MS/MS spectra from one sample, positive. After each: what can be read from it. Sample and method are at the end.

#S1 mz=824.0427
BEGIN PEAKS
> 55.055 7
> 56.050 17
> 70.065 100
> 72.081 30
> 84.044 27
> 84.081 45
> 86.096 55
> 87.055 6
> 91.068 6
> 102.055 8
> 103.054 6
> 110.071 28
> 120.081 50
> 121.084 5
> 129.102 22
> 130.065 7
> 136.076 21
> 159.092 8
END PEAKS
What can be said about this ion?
Fragments with one fitting formula: 159.092 C10H11N2+, 136.076 C8H10NO+, 130.065 C9H8N+, 110.071 C5H8N3+, 103.054 C8H7+, 102.055 C4H8NO2+, 87.055 C3H7N2O+, 86.096 C5H12N+, 84.081 C5H10N+, 84.044 C4H6NO+, 72.081 C4H10N+, 70.065 C4H8N+, 56.050 C3H6N+, 55.055 C4H7+. No confident formula. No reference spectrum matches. tR 5.2 min.

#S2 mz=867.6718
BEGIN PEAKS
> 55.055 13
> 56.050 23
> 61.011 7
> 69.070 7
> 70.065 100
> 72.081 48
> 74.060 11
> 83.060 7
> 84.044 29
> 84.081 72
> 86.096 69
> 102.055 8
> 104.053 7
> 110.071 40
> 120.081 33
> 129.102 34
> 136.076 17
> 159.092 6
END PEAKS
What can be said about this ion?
Fragments with one fitting formula: 159.092 C10H11N2+, 136.076 C8H10NO+, 110.071 C5H8N3+, 102.055 C4H8NO2+, 86.096 C5H12N+, 84.081 C5H10N+, 84.044 C4H6NO+, 83.060 C4H7N2+, 74.060 C3H8NO+, 72.081 C4H10N+, 70.065 C4H8N+, 69.070 C5H9+, 56.050 C3H6N+, 55.055 C4H7+. No confident formula. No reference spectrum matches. tR 5.1 min.

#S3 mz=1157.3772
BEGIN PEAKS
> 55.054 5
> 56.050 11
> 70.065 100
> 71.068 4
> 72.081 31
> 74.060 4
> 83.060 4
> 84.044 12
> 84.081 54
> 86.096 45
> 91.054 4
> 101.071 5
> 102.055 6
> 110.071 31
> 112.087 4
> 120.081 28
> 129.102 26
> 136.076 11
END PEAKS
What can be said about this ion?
Fragments with one fitting formula: 136.076 C8H10NO+, 110.071 C5H8N3+, 102.055 C4H8NO2+, 101.071 C4H9N2O+, 86.096 C5H12N+, 84.081 C5H10N+, 84.044 C4H6NO+, 72.081 C4H10N+, 70.065 C4H8N+, 56.050 C3H6N+, 55.054 C4H7+. No confident formula. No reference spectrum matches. tR 5.1 min.

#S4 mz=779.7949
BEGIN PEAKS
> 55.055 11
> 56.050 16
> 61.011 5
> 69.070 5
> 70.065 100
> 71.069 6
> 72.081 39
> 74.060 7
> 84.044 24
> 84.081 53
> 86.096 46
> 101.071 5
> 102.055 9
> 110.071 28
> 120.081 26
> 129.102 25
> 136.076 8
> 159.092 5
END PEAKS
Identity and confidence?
Fragments with one fitting formula: 159.092 C10H11N2+, 136.076 C8H10NO+, 110.071 C5H8N3+, 102.055 C4H8NO2+, 101.071 C4H9N2O+, 86.096 C5H12N+, 84.081 C5H10N+, 84.044 C4H6NO+, 74.060 C3H8NO+, 72.081 C4H10N+, 70.065 C4H8N+, 56.050 C3H6N+, 55.055 C4H7+. No confident formula. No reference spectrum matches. tR 5.2 min.

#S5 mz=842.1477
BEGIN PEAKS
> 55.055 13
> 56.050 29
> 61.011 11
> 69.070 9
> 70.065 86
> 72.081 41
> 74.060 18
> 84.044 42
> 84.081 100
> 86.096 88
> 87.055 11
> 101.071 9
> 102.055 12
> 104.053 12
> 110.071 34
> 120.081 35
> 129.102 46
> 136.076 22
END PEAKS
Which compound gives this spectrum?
Fragments with one fitting formula: 136.076 C8H10NO+, 110.071 C5H8N3+, 102.055 C4H8NO2+, 101.071 C4H9N2O+, 87.055 C3H7N2O+, 86.096 C5H12N+, 84.081 C5H10N+, 84.044 C4H6NO+, 74.060 C3H8NO+, 72.081 C4H10N+, 70.065 C4H8N+, 69.070 C5H9+, 56.050 C3H6N+, 55.055 C4H7+. No confident formula. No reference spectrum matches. tR 5.2 min.

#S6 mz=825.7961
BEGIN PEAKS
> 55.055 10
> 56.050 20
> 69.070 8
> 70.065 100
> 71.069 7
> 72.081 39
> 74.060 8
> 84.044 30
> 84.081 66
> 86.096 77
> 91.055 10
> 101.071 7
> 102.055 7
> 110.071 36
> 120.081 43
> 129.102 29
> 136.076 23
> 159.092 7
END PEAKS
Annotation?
Fragments with one fitting formula: 159.092 C10H11N2+, 136.076 C8H10NO+, 110.071 C5H8N3+, 102.055 C4H8NO2+, 101.071 C4H9N2O+, 91.055 C7H7+, 86.096 C5H12N+, 84.081 C5H10N+, 84.044 C4H6NO+, 74.060 C3H8NO+, 72.081 C4H10N+, 70.065 C4H8N+, 69.070 C5H9+, 56.050 C3H6N+, 55.055 C4H7+. No confident formula. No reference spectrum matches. tR 5.1 min.

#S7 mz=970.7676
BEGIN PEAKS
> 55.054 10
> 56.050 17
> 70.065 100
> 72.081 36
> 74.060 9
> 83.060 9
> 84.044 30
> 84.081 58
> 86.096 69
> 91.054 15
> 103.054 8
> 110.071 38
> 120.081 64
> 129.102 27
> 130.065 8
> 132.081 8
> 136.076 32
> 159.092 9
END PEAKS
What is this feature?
Fragments with one fitting formula: 159.092 C10H11N2+, 136.076 C8H10NO+, 132.081 C9H10N+, 130.065 C9H8N+, 110.071 C5H8N3+, 103.054 C8H7+, 91.054 C7H7+, 86.096 C5H12N+, 84.081 C5H10N+, 84.044 C4H6NO+, 83.060 C4H7N2+, 74.060 C3H8NO+, 72.081 C4H10N+, 70.065 C4H8N+, 56.050 C3H6N+, 55.054 C4H7+. No confident formula. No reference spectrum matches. tR 5.1 min.

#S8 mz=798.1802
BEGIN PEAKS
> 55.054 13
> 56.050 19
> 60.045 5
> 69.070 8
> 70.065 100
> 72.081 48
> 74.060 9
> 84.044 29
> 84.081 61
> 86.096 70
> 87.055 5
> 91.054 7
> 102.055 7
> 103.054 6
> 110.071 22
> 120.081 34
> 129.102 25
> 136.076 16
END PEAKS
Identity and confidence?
Fragments with one fitting formula: 136.076 C8H10NO+, 110.071 C5H8N3+, 103.054 C8H7+, 102.055 C4H8NO2+, 91.054 C7H7+, 87.055 C3H7N2O+, 86.096 C5H12N+, 84.081 C5H10N+, 84.044 C4H6NO+, 74.060 C3H8NO+, 72.081 C4H10N+, 70.065 C4H8N+, 69.070 C5H9+, 60.045 C2H6NO+, 56.050 C3H6N+, 55.054 C4H7+. No confident formula. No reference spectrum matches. tR 5.2 min.

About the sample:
Organism or sample type: Mus musculus
Mass spectrometer: Q Exactive
Material: liver
Extract: 70% methanol
Data set: BAAT knockout mouse metabolome
Tags: Mouse, bile acid, BAAT
